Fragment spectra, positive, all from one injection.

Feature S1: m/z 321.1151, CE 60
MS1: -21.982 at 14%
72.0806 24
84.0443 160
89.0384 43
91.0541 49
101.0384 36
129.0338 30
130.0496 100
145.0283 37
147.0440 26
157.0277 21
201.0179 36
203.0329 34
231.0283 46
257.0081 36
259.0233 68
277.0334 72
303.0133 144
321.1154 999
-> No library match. No confident formula. Small ions: 130.0496 C5H8NO3+, 101.0384 C8H5+, 91.0541 C7H7+, 89.0384 C7H5+, 84.0443 C4H6NO+, 72.0806 C4H10N+. Possible markers: 91.0541 (benzyl or tropylium), 84.0443 (glutamate or glutamine fragment). Eluted at 0.6 min.

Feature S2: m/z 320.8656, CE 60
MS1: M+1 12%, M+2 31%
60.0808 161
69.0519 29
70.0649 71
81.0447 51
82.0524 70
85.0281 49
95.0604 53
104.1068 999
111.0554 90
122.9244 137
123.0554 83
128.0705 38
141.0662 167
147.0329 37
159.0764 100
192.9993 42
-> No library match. No confident formula. Small ions: 111.0554 C5H7N2O+, 104.1068 C5H14NO+, 95.0604 C5H7N2+, 81.0447 C4H5N2+, 70.0649 C4H8N+, 60.0808 C3H10N+. Possible markers: 104.1068 (choline). Eluted at 0.5 min.

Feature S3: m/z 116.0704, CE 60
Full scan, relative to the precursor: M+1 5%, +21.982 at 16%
70.0651 999 C4H8N+ (CH2O2 lost)
116.0705 117 C5H10NO2+ precursor
-> Ion formula C5H10NO2+; adduct and structure open. A better scan would help confirm this. Confidence 0.98. Eluted at 0.5 min.
Candidates, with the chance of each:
- 0.24 NC(CCCO)C(=O)O as [M+H-H2O]+
- 0.03 Proline, O=C(O)C1CCCN1 as [M+H]+
- 0.73 something else

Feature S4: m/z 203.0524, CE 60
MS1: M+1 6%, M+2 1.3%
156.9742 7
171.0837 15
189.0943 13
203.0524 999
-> Best ion formula, uncertain: C6H12NaO6+. May be an in-source fragment. Eluted at 0.5 min.

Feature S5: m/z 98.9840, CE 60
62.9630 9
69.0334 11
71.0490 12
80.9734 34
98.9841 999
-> Likely inorganic or metal-containing ion. Confidence 0.80. Eluted at 0.5 min.

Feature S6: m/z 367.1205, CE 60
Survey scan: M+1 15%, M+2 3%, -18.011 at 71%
67.0365 17
91.0366 18
93.0545 10
96.0445 12
97.0473 43
98.9841 20
127.0577 24
138.0544 12
169.0681 19
187.0578 567 C6H12NaO5+
187.0788 183
203.0318 11
203.0525 999 C6H12NaO6+
203.0932 13
204.0567 19
205.0889 29
338.1585 14
-> Best ion formula, uncertain: C12H24NaO11+. Confidence 0.70. Eluted at 0.5 min.

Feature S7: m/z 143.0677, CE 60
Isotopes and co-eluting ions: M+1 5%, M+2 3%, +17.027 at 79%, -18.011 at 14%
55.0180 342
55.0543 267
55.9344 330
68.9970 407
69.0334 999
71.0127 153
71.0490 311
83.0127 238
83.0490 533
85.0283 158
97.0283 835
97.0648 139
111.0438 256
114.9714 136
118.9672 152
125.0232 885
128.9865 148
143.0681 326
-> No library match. No confident formula. Small ions: 97.0283 C5H5O2+, 85.0283 C4H5O2+, 83.0127 C4H3O2+, 71.0490 C4H7O+, 71.0127 C3H3O2+, 69.0334 C4H5O+. Eluted at 0.6 min.

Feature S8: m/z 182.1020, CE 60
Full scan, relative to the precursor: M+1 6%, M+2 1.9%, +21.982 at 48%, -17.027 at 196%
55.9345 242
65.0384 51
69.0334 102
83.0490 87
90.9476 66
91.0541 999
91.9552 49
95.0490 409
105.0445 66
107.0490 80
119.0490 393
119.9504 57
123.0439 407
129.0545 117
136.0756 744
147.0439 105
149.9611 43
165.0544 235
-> Best ion formula, uncertain: C6H16NO5+. Another ion of the same compound would help confirm this. Much of the strong signal is not assigned to this ion. Eluted at 0.5 min.

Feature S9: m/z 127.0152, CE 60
53.0388 16
55.0180 14
69.0334 170
80.9734 25
81.0334 129
97.0283 22
98.9841 999 H4O4P+ (C2H4 lost)
99.0439 18
109.0283 105
116.9946 10
-> [M+H]+ of C2H7O4P, probably Ethyl dihydrogen phosphate, CCOP(=O)(O)O. Class: Organic phosphoric acids and derivatives. Confidence 0.71. The spectrum may be mixed. Eluted at 0.5 min.
Candidates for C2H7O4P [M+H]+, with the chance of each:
- 0.71 Ethyl dihydrogen phosphate, CCOP(=O)(O)O
- 0.03 CCOO[PH](=O)O (in silico)
- 0.26 something else

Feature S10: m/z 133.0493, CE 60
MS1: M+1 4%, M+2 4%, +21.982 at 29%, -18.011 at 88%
53.0387 831 C4H5+ (CH4O4 lost)
56.9422 246
57.0336 778 C3H5O+ (C2H4O3 lost)
68.9822 181
69.0334 859 C4H5O+ (CH2O2 + H2O lost)
71.0126 240 C3H3O2+ (C2H6O2 lost)
71.0490 999 C4H7O+ (CH2O3 lost)
73.0284 372 C3H5O2+ (C2H4O2 lost)
74.0235 454
79.0541 228
85.0283 202 C4H5O2+ (CH4O2 lost)
86.9926 523
87.0440 218 C4H7O2+ (CH2O2 lost)
97.0283 272 C5H5O2+ (2 H2O lost)
105.0032 608
105.0698 230
119.0191 182
133.0497 167 C5H9O4+ precursor
-> Ion C5H9O4+, likely [M+H]+ of C5H8O4; structure open. Confidence 0.79. Eluted at 0.6 min.
Candidates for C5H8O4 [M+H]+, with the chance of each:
- 0.08 O=C1CC(O)C(CO)O1
- 0.07 4,5-dihydroxyoxan-2-one, O=C1CC(O)C(O)CO1
- 0.07 Xylosan, OC1C2COC(O2)C1O
- 0.06 3,5-dihydroxyoxan-2-one, O=C1OCC(O)CC1O
- 0.04 4-hydroxy-3-(hydroxymethyl)oxolan-2-one, O=C1OCC(O)C1CO
- 0.68 something else

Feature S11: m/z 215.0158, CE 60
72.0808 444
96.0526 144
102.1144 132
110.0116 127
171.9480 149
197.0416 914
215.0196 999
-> Ion formula C6H8NaO7+; adduct and structure open. Another ion of the same compound would help confirm this. The spectrum may be mixed. Eluted at 0.5 min.

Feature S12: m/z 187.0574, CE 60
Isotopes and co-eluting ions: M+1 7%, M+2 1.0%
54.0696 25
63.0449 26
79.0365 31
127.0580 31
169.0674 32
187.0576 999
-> Ion formula C6H12NaO5+; adduct and structure open. Another ion of the same compound would help confirm this. Eluted at 0.5 min.

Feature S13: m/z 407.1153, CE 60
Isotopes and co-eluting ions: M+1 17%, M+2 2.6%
123.1521 11
145.0342 14
197.0412 21
215.0204 118
215.0524 999 C7H12NaO6+
216.0566 22
-> [2M+Na]+ of C7H12O6; a weak lead is Quinic acid, O=C(O)C1(O)CC(O)C(O)C(O)C1 or something close to it. Another ion of the same compound would help confirm this. Confidence 0.56. Eluted at 0.6 min.

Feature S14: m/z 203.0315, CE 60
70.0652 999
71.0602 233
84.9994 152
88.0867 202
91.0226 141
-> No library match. No confident formula. Small ions: 71.0602 C3H7N2+, 70.0652 C4H8N+. Possible markers: 70.0652 (proline immonium). The spectrum may be mixed. Eluted at 0.5 min.

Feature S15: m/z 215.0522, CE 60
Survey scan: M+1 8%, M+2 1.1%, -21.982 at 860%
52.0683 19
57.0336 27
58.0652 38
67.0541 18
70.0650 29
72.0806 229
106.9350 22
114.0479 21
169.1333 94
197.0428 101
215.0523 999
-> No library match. No confident formula. Losses from the precursor: H2O to 197.0428. Small ions: 57.0336 C3H5O+. Eluted at 0.5 min.

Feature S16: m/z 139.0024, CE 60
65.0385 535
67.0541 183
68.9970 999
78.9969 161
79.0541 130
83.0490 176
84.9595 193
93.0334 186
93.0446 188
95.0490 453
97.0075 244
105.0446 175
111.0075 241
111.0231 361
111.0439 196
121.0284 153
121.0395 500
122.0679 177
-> Best ion formula, uncertain: C6H3O4+. Much of the strong signal is not assigned to this ion. The spectrum may be mixed. Eluted at 0.7 min.

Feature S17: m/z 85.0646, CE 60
53.0023 21
55.0180 300 C3H3O+ (C2H6 lost)
55.0544 42 C4H7+ (CH2O lost)
56.9648 398
57.0336 675 C3H5O+ (C2H4 lost)
57.0700 195 C4H9+ (CO lost)
67.0541 159 C5H7+ (H2O lost)
71.9517 25
85.0647 999 C5H9O+ precursor
-> Ion C5H9O+, likely [M+H]+ of C5H8O; structure open. Confidence 0.71. The spectrum may be mixed. Eluted at 0.6 min.
Candidates, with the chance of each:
- 0.06 Cyclopentanone, O=C1CCCC1 as [M+H]+
- 0.05 4-pentenal, C=CCCC=O as [M+H]+
- 0.05 3-Hydroxy-2-pentanone, CCC(O)C(C)=O as [M+H-H2O]+
- 0.84 something else

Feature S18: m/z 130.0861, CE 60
56.0495 63 C3H6N+ (C3H6O2 lost)
56.0576 33
57.0335 23
58.0369 24
67.0542 14
69.0333 31
70.0005 14
70.0367 60
70.0650 160 C4H8N+ (C2H4O2 lost)
71.0490 18
84.0443 169 C4H6NO+ (C2H6O lost)
84.0521 59
84.0807 999 C5H10N+ (CH2O2 lost)
85.0283 17
86.0315 28
98.9840 68
112.0471 18
130.0862 154 C6H12NO2+ precursor
-> [M+H]+ of C6H11NO2; best candidate, uncertain: Pipecolic acid, O=C(O)C1CCCCN1. Class: Carboxylic acids and derivatives. Confidence 0.67. The spectrum may be mixed. Eluted at 0.5 min.
Candidates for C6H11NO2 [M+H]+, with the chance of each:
- 0.67 Pipecolic acid, O=C(O)C1CCCCN1
- 0.33 something else

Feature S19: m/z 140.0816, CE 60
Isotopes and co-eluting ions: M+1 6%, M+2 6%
54.0339 79 C3H4N+ (C3H6N2O lost)
65.0385 31
66.0419 92
68.0576 30
81.0446 999 C4H5N2+ (C2H5NO lost)
84.0523 23
94.0367 33
94.0649 20
95.0489 30
96.0524 107
98.9840 30
106.0482 34
112.0389 19
112.0472 17
122.0316 37
122.0426 23
122.0711 199 C6H8N3+ (H2O lost)
140.0816 392 C6H10N3O+ precursor
-> [M+H]+ of C6H9N3O; best candidate, uncertain: 4-Amino-5-hydroxymethyl-2-methylpyrimidine, Cc1ncc(CO)c(=N)[nH]1. Class: Diazines. Confidence 0.52. Eluted at 0.5 min.
Candidates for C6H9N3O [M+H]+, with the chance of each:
- 0.52 4-Amino-5-hydroxymethyl-2-methylpyrimidine, Cc1ncc(CO)c(=N)[nH]1
- 0.48 something else

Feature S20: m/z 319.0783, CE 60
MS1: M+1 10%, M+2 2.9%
69.0334 11
80.9733 11
83.0490 15
95.0489 12
98.9841 999 H4O4P+
111.0438 11
116.9946 10
127.0153 125 C2H8O4P+
-> Ion C9H20O10P+, likely [M+H]+ of C9H19O10P; structure open. Confidence 0.84. Eluted at 0.5 min.

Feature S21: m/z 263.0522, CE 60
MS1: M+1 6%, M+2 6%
55.0544 134 C4H7+
57.0336 90 C3H5O+
69.0334 395 C4H5O+
73.0285 52 C3H5O2+
83.0490 352 C5H7O+
84.0443 109
85.0283 88 C4H5O2+
97.0075 43
98.9841 999 H4O4P+
101.0596 46 C5H9O2+
111.0439 114 C6H7O2+
129.0545 560 C6H9O3+
130.0498 71
136.0394 37
147.0230 113
171.0225 126
189.0334 37
216.9928 36
-> [M+H]+ of C6H15O9P; a weak lead is Sorbitol-6-phosphate, O=P(O)(O)OCC(O)C(O)C(O)C(O)CO or something close to it. Confidence 0.52. Eluted at 0.6 min.
Candidates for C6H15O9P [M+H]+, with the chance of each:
- 0.45 Sorbitol-6-phosphate, O=P(O)(O)OCC(O)C(O)C(O)C(O)CO
- 0.04 O=P(O)(O)OC(CO)C(O)C(O)C(O)CO
- 0.51 something else

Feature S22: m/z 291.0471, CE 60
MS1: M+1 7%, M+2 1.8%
55.0543 54 C4H7+
65.0384 136 C5H5+
67.0541 133 C5H7+
69.0334 276 C4H5O+
83.0490 463 C5H7O+
85.0282 98 C4H5O2+
93.0334 90 C6H5O+
95.0490 399 C6H7O+
97.0282 62 C5H5O2+
98.9840 999 H4O4P+
105.0446 73
111.0439 380 C6H7O2+
127.0152 125 C2H8O4P+
129.0544 348 C6H9O3+
139.0388 214 C7H7O3+
147.0650 280 C6H11O4+
157.0493 168 C7H9O4+
193.0706 100 C7H13O6+ (H3PO4 lost)
-> Best ion formula, uncertain: C7H16O10P+. Confidence 0.73. Eluted at 0.5 min.
Candidates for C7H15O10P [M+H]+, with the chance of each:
- 0.15 O=C(O)C(O)CC(O)C(O)C(O)COP(=O)(O)O (in silico)
- 0.85 something else

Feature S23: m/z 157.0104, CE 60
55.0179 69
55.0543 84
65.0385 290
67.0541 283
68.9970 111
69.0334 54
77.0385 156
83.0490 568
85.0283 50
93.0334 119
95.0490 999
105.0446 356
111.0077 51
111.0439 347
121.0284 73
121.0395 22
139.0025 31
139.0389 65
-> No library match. No confident formula. Small ions: 85.0283 C4H5O2+, 55.0179 C3H3O+. The spectrum may be mixed. Eluted at 0.6 min.

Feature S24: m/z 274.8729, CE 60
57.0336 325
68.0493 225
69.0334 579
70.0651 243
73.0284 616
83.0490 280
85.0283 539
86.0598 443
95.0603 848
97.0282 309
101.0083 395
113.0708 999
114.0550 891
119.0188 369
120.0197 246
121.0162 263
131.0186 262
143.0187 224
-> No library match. No confident formula. Small ions: 73.0284 C3H5O2+, 70.0651 C4H8N+, 69.0334 C4H5O+, 68.0493 C4H6N+, 57.0336 C3H5O+. Possible markers: 70.0651 (proline immonium). Eluted at 0.5 min.

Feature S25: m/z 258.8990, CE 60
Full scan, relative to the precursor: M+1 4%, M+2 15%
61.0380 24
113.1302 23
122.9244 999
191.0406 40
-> Likely inorganic or metal-containing ion. Confidence 0.65. Eluted at 0.4 min.

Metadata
Acquired on: Thermo Q Exactive Orbitrap
Sample metadata: method: positive mode; run type: pooled QC; material: Plant; chromatography: Reversed phase; ACQUITY UPLC BEH C18 (100 x 2.1mm,1.7um)
Dataset: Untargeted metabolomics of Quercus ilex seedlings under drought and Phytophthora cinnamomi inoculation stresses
